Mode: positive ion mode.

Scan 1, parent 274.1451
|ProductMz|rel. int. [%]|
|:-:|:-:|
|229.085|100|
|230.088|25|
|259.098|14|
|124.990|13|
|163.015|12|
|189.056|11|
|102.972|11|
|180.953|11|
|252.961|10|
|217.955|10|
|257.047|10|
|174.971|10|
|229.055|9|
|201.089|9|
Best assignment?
Best ion formula, uncertain: C16H20NO3+. This scan alone may not settle the call. Retention time: 0.4 min.

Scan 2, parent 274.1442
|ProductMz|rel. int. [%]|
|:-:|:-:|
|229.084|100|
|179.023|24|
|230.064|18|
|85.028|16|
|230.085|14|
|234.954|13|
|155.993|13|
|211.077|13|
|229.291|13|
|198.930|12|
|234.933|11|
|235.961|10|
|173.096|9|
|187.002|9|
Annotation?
Best ion formula, uncertain: C16H20NO3+. Retention time: 0.4 min.
Fragment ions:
- 229.084 = C14H13O3+ (loss of C2H7N)
- 211.077 = C14H11O2+ (loss of C2H9NO)
- 173.096 = C12H13O+
- 85.028 = C4H5O2+

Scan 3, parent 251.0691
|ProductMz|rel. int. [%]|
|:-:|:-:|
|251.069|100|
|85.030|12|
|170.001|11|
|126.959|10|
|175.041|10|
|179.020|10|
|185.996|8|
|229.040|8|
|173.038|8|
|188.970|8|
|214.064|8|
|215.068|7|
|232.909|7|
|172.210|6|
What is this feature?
Composition C14H12NaO3+; not identified further. Another ion of the same compound would help confirm this. Retention time: 0.4 min.

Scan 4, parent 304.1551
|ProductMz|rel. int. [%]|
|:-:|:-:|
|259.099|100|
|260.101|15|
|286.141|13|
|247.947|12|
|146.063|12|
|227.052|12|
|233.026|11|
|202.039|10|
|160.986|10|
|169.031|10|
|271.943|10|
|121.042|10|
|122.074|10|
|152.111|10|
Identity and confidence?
Best ion formula, uncertain: C17H22NO4+. Retention time: 0.4 min.

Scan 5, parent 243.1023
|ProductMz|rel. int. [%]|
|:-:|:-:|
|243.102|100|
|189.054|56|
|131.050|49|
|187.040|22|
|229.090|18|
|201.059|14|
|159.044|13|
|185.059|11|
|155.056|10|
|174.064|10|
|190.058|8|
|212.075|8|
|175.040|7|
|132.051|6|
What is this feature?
C15H15O3+; most likely C15H14O3 as [M+H]+. No structure assigned. Retention time: 0.4 min.
Fragment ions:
- 243.102 = C15H15O3+ (precursor)
- 189.054 = C11H9O3+ (loss of C4H6)
- 187.040 = C11H7O3+ (loss of C4H8)
- 185.059 = C12H9O2+ (loss of C3H6O)
- 175.040 = C10H7O3+ (loss of C5H8)
- 159.044 = C10H7O2+ (loss of C5H8O)
- 131.050 = C9H7O+
Structure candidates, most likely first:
- Meranzin, COc1ccc2ccc(=O)oc2c1CC(O)C(C)(C)O as [M+H-2H2O]+ 14%
- Auraptenol, C=C(C)C(O)Cc1c(OC)ccc2ccc(=O)oc12 as [M+H-H2O]+ 9%
- not listed 77%

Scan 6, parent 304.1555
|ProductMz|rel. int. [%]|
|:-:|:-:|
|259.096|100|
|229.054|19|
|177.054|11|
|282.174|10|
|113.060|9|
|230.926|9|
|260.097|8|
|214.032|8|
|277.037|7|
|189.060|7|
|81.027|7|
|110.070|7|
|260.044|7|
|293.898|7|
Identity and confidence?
Best ion formula, uncertain: C17H22NO4+. This scan alone may not settle the call. Retention time: 0.5 min.
Fragment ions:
- 259.096 = C15H15O4+ (loss of C2H7N)
- 177.054 = C10H9O3+
- 113.060 = C6H9O2+

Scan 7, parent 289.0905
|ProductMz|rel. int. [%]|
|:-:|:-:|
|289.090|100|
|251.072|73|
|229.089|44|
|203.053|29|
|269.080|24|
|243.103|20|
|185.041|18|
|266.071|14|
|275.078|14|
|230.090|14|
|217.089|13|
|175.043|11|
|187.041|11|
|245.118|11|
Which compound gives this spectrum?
Composition C10H18NaO8+; not identified further. This scan alone may not settle the call. Retention time: 0.5 min.

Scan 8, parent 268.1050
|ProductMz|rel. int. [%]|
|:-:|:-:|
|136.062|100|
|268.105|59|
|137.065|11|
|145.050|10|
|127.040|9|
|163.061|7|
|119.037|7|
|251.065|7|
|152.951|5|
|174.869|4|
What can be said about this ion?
Likely Adenosine, Nc1ncnc2c1ncn2C1OC(CO)C(O)C1O (C10H13N5O4, [M+H]+). Retention time: 0.5 min.
Fragment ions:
- 268.105 = C10H14N5O4+ (precursor)
- 163.061 = C7H7N4O+
- 136.062 = C5H6N5+ protonated adenine
- 127.040 = C6H7O3+
Structure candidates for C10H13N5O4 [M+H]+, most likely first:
- Adenosine, Nc1ncnc2c1ncn2C1OC(CO)C(O)C1O 74%
- not listed 26%

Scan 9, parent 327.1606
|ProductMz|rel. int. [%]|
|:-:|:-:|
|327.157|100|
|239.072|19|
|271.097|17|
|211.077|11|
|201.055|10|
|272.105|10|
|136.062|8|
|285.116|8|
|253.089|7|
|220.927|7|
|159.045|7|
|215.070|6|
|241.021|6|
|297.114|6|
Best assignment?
Best ion formula, uncertain: C20H23O4+. This scan alone may not settle the call. Retention time: 0.5 min.

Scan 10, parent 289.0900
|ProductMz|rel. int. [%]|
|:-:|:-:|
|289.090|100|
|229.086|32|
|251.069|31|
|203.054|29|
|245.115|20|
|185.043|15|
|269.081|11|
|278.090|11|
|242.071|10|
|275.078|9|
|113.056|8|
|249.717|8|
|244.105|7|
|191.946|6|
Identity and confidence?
Composition C10H18NaO8+; not identified further. This scan alone may not settle the call. Retention time: 0.5 min.

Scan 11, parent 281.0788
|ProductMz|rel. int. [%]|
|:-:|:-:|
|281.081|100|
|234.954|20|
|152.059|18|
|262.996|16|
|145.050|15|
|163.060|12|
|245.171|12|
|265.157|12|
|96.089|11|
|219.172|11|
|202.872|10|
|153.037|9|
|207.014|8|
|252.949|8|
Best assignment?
Composition C15H14NaO4+; not identified further. Another ion of the same compound would help confirm this. Retention time: 0.5 min.

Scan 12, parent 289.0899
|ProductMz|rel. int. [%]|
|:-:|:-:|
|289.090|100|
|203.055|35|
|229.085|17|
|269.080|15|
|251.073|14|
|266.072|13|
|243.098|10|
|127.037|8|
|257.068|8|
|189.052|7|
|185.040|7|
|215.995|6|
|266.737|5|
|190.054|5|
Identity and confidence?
Composition C10H18NaO8+; not identified further. This scan alone may not settle the call. Retention time: 0.6 min.

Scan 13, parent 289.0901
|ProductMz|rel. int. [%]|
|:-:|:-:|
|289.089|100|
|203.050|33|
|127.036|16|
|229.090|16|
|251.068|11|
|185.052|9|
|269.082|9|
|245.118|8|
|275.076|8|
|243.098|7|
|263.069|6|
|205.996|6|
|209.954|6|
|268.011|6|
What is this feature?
Composition C10H18NaO8+; not identified further. This scan alone may not settle the call. Retention time: 0.6 min.

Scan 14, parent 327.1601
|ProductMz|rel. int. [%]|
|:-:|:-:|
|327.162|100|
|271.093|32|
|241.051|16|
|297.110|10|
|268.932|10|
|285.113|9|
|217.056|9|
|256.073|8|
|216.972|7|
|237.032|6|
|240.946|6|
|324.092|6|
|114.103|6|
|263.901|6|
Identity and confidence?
Best ion formula, uncertain: C20H23O4+. Retention time: 0.6 min.

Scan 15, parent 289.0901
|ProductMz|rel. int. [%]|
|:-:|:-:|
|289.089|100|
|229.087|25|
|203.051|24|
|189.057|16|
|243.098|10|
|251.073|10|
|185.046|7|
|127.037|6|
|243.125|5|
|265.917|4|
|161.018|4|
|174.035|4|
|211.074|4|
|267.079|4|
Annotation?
Composition C10H18NaO8+; not identified further. This scan alone may not settle the call. Retention time: 0.6 min.

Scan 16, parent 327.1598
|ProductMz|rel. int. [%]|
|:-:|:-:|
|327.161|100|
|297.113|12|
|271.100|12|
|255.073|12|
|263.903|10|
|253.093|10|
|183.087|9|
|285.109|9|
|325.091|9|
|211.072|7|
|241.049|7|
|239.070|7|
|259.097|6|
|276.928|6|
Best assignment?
Best ion formula, uncertain: C20H23O4+. Retention time: 0.6 min.

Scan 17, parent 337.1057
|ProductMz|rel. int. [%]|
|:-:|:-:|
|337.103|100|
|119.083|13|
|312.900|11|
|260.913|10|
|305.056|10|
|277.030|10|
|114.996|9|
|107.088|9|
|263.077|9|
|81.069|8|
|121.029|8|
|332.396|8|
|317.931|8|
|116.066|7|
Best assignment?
Best ion formula, uncertain: C16H21N2O2S2+. This scan alone may not settle the call. Retention time: 0.6 min.

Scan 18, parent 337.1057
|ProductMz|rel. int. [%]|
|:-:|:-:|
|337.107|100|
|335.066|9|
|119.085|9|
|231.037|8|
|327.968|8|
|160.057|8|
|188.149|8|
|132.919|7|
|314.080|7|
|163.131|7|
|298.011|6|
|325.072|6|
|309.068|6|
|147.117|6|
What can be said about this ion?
Best ion formula, uncertain: C16H21N2O2S2+. This scan alone may not settle the call. Retention time: 0.6 min.

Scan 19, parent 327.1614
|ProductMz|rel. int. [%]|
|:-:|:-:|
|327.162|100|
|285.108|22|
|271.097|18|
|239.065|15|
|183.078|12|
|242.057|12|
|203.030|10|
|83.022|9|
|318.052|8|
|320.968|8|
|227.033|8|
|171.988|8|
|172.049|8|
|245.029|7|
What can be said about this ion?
Best ion formula, uncertain: C20H23O4+. This scan alone may not settle the call. Retention time: 0.6 min.

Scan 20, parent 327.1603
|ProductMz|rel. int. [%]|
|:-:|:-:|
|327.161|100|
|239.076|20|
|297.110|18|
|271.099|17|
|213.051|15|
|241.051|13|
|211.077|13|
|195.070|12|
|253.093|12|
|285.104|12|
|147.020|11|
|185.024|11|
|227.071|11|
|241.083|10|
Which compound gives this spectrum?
Best ion formula, uncertain: C20H23O4+. Retention time: 0.6 min.

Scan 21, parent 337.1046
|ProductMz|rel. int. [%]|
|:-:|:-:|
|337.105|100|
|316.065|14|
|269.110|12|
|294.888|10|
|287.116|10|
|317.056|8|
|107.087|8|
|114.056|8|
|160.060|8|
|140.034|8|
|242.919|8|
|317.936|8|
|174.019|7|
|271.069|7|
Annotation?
Best ion formula, uncertain: C16H21N2O2S2+. This scan alone may not settle the call. Retention time: 0.6 min.

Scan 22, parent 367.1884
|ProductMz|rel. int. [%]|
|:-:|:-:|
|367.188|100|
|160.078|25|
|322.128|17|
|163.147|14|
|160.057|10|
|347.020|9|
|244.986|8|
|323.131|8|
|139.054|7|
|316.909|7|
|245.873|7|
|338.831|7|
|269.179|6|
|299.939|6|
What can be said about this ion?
Composition C18H27N2O6+; not identified further. This scan alone may not settle the call. Retention time: 0.7 min.

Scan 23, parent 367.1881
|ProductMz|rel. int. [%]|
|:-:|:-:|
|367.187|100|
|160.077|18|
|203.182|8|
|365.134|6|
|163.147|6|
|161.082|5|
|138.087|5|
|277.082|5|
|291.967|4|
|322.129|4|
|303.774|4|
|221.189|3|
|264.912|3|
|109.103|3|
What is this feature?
Composition C18H27N2O6+; not identified further. This scan alone may not settle the call. Retention time: 0.7 min.

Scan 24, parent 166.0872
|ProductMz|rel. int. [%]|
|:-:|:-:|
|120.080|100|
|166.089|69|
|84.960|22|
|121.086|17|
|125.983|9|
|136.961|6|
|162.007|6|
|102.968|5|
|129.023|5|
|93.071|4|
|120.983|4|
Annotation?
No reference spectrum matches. Candidate ion formulas, none certain: C9H12NO2+ (score 0.63, explains 31%). The first would be C9H11NO2 as [M+H]+. Under C9H12NO2+: fragment formulas: 120.080 C8H10N+, 93.071 C7H9+. Retention time: 0.7 min.

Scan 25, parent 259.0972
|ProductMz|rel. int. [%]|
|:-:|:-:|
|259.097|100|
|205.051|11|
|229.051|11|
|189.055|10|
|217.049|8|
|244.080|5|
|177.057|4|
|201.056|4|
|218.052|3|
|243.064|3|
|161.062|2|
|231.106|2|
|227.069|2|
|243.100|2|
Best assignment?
C15H15O4+; most likely C15H14O4 as [M+H]+. No structure assigned. Retention time: 0.9 min.
Fragment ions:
- 259.097 = C15H15O4+ (precursor)
- 243.064 = C14H11O4+ (loss of CH4)
- 229.051 = C13H9O4+ (loss of C2H6)
- 227.069 = C14H11O3+ (loss of CH4O)
- 217.049 = C12H9O4+ (loss of C3H6)
- 205.051 = C11H9O4+ (loss of C4H6)
- 201.056 = C12H9O3+ (loss of C3H6O)
- 189.055 = C11H9O3+ (loss of C4H6O)

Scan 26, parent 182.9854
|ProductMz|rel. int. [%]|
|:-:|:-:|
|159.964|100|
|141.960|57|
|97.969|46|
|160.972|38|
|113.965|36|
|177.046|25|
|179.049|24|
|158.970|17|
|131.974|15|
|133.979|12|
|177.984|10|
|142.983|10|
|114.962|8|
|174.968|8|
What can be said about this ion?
Reads as inorganic or metal-containing ion. Retention time: 0.9 min.

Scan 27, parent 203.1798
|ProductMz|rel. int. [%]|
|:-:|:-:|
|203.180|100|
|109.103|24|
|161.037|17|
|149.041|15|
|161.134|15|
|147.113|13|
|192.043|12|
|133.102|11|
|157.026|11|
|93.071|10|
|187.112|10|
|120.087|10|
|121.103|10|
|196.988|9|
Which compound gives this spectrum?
Best ion formula, uncertain: C15H23+. Retention time: 0.9 min.

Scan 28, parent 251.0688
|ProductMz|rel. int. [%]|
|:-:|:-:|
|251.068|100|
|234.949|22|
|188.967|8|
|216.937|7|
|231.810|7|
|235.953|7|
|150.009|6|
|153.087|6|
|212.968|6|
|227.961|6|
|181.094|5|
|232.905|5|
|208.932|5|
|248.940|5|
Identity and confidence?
Composition C14H12NaO3+; not identified further. Another ion of the same compound would help confirm this. Retention time: 0.9 min.

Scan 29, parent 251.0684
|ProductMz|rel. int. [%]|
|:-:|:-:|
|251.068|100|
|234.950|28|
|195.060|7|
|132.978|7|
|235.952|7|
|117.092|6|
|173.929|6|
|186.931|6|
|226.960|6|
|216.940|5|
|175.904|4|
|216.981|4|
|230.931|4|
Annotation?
Composition C14H12NaO3+; not identified further. Another ion of the same compound would help confirm this. Retention time: 0.9 min.

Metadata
Species: Citrus sinensis
MS platform: maXis 4G
Preparation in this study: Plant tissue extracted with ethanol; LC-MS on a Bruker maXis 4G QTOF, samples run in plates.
Material: Budwood
Strain: Parson Brown
Hlb disease rating: 2
Genotype: rootstock: Sour Orange
Health: Survivor
Dataset: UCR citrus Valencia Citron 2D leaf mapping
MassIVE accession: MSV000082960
